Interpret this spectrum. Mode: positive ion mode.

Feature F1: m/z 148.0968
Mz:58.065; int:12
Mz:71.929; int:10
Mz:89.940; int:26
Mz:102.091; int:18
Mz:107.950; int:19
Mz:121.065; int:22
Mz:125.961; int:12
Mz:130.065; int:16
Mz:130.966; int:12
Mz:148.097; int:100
Composition C6H14NO3+; not identified further. A better scan would help confirm this. RT 120 s.

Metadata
Organism or sample type: Homo sapiens
MS platform: Q Exactive
Clinical group: cystic fibrosis
Data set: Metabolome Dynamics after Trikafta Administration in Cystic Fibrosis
